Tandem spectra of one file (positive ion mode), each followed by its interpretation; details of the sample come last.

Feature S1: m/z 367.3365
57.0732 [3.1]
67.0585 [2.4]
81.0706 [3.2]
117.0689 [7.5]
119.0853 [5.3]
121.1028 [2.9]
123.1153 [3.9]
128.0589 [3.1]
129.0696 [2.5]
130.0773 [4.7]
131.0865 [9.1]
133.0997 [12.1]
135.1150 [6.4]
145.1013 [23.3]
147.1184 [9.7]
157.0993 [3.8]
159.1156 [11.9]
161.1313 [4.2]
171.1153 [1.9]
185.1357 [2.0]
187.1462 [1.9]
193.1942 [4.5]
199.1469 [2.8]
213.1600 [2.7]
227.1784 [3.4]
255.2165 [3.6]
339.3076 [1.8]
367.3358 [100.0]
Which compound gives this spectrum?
Tentative composition C27H43+. Possibly formed in the source. Retention time: 9.8 min.
Peak formulas, by exact mass: 81.0706 C6H9+; 117.0689 C9H9+; 119.0853 C9H11+; 129.0696 C10H9+; 130.0773 C10H10+•; 131.0865 C10H11+; 145.1013 C11H13+; 159.1156 C12H15+; 161.1313 C12H17+; 193.1942 C14H25+ (C13H18 lost); 199.1469 C15H19+ (C12H24 lost); 227.1784 C17H23+ (C10H20 lost); 367.3358 C27H43+ precursor

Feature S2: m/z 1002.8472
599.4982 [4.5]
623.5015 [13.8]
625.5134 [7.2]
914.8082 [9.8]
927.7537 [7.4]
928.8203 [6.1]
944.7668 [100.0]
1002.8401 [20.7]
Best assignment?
Tentative composition C65H112NO6+. Likely class: Glycerolipids. Retention time: 10.0 min.
Peak formulas, by exact mass: 623.5015 C41H67O4+; 944.7668 C61H102NO6+ (C4H10 lost); 1002.8401 C65H112NO6+ precursor

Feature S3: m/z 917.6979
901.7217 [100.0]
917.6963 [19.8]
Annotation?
Composition C57H98KO6+; not identified further. Another ion of the same compound would help confirm this. Some main peaks are unassigned, so the spectrum may be mixed. Retention time: 10.1 min.

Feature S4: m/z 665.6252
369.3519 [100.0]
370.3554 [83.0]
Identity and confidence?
Tentatively the lipid CE 19:1 (C46H80O2, [M+H]+). Retention time: 10.6 min.
Peak formulas, by exact mass: 369.3519 C27H45+

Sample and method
Sample origin: Homo sapiens
Material: plasma
Title: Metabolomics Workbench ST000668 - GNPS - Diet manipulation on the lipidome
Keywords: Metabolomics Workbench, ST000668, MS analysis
